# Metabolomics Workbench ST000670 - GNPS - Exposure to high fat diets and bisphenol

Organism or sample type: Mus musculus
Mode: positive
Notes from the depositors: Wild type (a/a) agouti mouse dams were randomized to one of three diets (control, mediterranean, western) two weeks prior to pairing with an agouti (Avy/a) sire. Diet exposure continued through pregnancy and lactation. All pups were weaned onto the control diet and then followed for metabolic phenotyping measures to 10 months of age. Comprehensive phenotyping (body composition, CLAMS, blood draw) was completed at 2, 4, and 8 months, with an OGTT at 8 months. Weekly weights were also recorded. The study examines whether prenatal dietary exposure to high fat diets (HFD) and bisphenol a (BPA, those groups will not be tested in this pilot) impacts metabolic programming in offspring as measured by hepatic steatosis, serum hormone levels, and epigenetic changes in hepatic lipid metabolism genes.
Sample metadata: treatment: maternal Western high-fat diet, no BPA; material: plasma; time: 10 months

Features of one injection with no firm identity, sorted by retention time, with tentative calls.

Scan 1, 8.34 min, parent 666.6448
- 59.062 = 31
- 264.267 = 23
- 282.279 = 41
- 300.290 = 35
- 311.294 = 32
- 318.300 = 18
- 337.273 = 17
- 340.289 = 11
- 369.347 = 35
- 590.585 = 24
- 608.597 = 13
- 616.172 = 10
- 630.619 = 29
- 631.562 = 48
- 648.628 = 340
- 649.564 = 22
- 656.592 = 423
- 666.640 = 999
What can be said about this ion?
Composition C42H84NO4+; not identified further. This scan alone may not settle the call.

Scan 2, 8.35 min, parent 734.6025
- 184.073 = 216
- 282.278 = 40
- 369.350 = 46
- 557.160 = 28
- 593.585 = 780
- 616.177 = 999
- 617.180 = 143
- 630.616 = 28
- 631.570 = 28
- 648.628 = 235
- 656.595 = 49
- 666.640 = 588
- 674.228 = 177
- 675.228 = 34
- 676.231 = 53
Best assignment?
Composition C41H85NO7P+; not identified further.

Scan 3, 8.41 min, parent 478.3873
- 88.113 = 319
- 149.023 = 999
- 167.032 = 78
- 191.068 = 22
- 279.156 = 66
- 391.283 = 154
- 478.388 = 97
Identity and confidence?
Tentative composition C29H52NO4+. This scan alone may not settle the call.
Peak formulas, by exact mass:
  478.388 C29H52NO4+ (precursor)
  391.283 C24H39O4+ (C5H13N lost)
  167.032 C8H7O4+
  149.023 C8H5O3+
  88.113 C5H14N+

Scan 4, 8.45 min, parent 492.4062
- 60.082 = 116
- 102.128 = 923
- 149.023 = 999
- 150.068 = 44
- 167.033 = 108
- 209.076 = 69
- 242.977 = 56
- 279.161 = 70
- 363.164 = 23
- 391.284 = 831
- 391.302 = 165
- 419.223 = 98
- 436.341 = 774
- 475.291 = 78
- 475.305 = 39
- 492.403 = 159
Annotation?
Tentative composition C30H54NO4+.
Peak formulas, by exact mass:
  492.403 C30H54NO4+ (precursor)
  436.341 C26H46NO4+ (C4H8 lost)
  391.284 C24H39O4+
  279.161 C16H23O4+
  167.033 C8H7O4+
  149.023 C8H5O3+
  102.128 C6H16N+
  60.082 C3H10N+

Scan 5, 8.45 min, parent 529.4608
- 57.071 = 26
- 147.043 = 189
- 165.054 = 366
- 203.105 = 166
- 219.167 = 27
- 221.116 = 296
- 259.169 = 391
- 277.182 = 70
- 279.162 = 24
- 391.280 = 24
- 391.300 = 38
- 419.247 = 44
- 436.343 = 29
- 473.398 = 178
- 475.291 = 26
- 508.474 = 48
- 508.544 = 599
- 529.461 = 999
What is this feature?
Composition C35H61O3+; not identified further.
Peak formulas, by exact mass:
  529.461 C35H61O3+ (precursor)
  473.398 C31H53O3+ (C4H8 lost)
  277.182 C17H25O3+
  259.169 C17H23O2+
  221.116 C13H17O3+
  203.105 C13H15O2+
  165.054 C9H9O3+
  147.043 C9H7O2+
  57.071 C4H9+

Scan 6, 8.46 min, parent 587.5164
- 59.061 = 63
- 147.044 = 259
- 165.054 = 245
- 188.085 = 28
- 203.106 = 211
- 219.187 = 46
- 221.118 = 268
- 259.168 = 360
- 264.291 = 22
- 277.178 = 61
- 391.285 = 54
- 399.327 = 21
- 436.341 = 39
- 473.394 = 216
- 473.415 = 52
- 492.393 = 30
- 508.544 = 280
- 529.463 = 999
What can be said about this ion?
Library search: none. Candidate ion formulas, none certain: C37H67N2O3+ (score 0.65, explains 68%). The first would be C37H66N2O3 as [M+H]+. If C37H67N2O3+: main product ions: 529.463 C35H61O3+, 473.415 C35H53+, 277.178 C17H25O3+, 259.168 C17H23O2+, 221.118 C13H17O3+, 219.187 C14H23N2+, 203.106 C13H15O2+, 165.054 C9H9O3+, 147.044 C9H7O2+, 59.061 C2H7N2+.

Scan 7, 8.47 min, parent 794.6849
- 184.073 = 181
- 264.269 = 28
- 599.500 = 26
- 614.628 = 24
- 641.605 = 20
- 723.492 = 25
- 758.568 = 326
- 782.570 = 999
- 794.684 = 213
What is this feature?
Composition C48H92NO7+; not identified further. This scan alone may not settle the call. Some main peaks are unassigned, so the spectrum may be mixed.

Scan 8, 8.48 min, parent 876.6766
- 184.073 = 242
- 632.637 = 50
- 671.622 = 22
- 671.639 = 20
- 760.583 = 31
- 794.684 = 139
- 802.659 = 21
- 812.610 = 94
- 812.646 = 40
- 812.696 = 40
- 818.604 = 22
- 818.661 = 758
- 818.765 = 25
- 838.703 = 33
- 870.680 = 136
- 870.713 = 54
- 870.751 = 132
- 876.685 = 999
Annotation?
Tentatively the lipid PC O-44:6 (C52H94NO7P, [M+H]+). This scan alone may not settle the call.
Peak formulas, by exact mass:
  876.685 C52H95NO7P+ (precursor)
  812.646 C47H91NO7P+ (C5H4 lost)
  760.583 C49H79NO3P+
  184.073 C5H15NO4P+

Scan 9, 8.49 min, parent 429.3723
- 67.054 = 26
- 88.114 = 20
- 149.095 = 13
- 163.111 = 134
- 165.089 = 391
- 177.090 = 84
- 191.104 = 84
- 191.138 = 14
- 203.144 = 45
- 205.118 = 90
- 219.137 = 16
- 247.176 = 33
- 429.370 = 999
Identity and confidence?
Composition C29H49O2+; not identified further. This scan alone may not settle the call.

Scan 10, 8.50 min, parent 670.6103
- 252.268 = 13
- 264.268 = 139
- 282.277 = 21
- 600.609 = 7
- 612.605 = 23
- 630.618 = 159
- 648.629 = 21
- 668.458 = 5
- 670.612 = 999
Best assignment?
Tentatively the lipid Cer 42:2;O2 (C42H81NO3, [M+Na]+).
Peak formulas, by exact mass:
  670.612 C42H81NNaO3+ (precursor)
  282.277 C18H36NO+
  264.268 C18H34N+
  252.268 C17H34N+

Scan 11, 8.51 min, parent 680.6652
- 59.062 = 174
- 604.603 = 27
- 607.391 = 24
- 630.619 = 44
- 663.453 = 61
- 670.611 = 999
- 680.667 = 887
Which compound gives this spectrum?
Likely inorganic or metal-containing ion. This scan alone may not settle the call.

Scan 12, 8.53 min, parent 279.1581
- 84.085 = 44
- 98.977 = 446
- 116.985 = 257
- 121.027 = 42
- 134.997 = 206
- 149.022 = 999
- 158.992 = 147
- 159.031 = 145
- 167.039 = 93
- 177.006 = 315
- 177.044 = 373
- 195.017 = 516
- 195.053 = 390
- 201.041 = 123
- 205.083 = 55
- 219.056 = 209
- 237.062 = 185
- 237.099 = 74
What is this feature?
Ion C16H23O4+, likely [M+H]+ of C16H22O4; structure open. Some main peaks are unassigned, so the spectrum may be mixed.

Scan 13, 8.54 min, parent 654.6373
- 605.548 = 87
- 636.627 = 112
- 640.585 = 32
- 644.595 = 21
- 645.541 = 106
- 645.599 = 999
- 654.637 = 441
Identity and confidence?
Composition C41H84NO4+; not identified further. Some main peaks are unassigned, so the spectrum may be mixed.

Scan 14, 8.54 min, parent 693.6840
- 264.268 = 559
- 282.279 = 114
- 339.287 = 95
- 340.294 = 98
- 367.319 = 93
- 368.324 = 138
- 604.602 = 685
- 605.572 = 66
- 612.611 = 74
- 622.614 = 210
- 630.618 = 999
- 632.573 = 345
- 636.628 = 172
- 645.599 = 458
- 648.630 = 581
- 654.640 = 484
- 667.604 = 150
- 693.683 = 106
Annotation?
Likely inorganic or metal-containing ion. This scan alone may not settle the call.

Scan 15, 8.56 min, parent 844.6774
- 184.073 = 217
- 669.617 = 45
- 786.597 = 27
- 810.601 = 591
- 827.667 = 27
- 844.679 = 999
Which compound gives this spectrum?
Tentative composition C48H95NO8P+.

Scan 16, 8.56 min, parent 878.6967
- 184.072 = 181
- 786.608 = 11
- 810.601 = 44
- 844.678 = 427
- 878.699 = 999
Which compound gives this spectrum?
Tentative composition C52H97NO7P+. This scan alone may not settle the call.

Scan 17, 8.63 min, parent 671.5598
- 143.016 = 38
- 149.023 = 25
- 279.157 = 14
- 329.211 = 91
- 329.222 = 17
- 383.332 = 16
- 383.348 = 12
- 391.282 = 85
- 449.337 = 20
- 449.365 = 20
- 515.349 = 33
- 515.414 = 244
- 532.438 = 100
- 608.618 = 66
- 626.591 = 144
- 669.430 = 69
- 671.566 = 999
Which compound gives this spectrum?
Composition C41H76NaO5+; not identified further. Another ion of the same compound would help confirm this.

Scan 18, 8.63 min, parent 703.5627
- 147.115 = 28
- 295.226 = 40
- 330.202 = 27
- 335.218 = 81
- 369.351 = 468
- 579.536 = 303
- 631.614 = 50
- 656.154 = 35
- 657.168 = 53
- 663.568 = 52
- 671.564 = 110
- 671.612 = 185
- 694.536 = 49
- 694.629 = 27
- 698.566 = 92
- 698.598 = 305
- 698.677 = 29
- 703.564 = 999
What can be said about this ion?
Ion C45H76NaO4+, likely [M+Na]+ of C45H76O4; structure open. This scan alone may not settle the call.

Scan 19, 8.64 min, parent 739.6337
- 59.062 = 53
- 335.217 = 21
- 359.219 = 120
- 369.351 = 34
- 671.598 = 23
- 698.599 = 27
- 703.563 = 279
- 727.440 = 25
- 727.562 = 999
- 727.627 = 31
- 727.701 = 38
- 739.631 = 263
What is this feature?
Tentative composition C47H83N2O4+. Another ion of the same compound would help confirm this. Some main peaks are unassigned, so the spectrum may be mixed.

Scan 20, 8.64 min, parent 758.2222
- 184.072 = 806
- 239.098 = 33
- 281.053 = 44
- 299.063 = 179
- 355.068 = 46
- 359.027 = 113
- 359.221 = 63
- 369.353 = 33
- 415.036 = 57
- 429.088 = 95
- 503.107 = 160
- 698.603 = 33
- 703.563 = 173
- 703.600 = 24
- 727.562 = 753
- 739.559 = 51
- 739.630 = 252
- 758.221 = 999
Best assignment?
Likely siloxane background ion. This scan alone may not settle the call.

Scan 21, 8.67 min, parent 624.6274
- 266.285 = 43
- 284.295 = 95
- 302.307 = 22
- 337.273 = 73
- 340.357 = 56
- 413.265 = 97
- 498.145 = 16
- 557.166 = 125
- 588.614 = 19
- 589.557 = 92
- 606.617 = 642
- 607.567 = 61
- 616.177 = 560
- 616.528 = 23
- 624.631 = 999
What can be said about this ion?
Ion C40H82NO3+, likely [M+H]+ of C40H81NO3; structure open.

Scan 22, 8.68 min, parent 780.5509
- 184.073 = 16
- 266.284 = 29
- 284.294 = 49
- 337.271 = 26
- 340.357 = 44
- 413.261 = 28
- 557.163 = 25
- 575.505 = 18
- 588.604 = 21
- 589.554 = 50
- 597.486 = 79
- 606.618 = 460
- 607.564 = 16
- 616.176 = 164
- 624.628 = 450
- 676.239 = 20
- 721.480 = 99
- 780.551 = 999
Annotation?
Tentatively the lipid PC 34:2 (C42H80NO8P, [M+Na]+). This scan alone may not settle the call.
Peak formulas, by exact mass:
  780.551 C42H80NNaO8P+ (precursor)
  721.480 C39H71NaO8P+ (C3H9N lost)
  606.618 C40H80NO2+
  340.357 C22H46NO+
  284.294 C18H38NO+
  266.284 C18H36N+

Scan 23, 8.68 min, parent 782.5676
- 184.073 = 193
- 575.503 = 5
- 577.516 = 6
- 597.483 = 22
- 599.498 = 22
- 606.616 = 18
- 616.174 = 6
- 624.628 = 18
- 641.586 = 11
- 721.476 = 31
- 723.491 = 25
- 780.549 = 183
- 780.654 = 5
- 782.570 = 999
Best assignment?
Tentative composition C44H81NO8P+. Likely class: Glycerophospholipids.
Peak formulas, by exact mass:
  782.570 C44H81NO8P+ (precursor)
  723.491 C41H72O8P+ (C3H9N lost)
  641.586 C43H77O3+
  184.073 C5H15NO4P+

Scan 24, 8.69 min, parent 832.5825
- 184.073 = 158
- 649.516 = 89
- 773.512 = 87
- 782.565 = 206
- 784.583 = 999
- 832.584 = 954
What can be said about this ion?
Tentative composition C46H84NNaO8P+. Likely class: Glycerophospholipids.
Peak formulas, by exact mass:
  832.584 C46H84NNaO8P+ (precursor)
  773.512 C43H75NaO8P+ (C3H9N lost)

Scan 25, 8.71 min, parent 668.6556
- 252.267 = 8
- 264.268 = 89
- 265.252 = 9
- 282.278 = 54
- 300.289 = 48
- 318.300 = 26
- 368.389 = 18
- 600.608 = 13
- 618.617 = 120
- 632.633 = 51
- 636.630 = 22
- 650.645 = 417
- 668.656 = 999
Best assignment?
Tentative composition C42H86NO4+. Likely class: Sphingolipids.
Peak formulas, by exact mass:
  668.656 C42H86NO4+ (precursor)
  650.645 C42H84NO3+ (H2O lost)
  636.630 C41H82NO3+ (CH4O lost)
  632.633 C42H82NO2+ (2 H2O lost)
  618.617 C41H80NO2+ (CH6O2 lost)
  368.389 C24H50NO+
  318.300 C18H40NO3+
  300.289 C18H38NO2+
  282.278 C18H36NO+
  264.268 C18H34N+
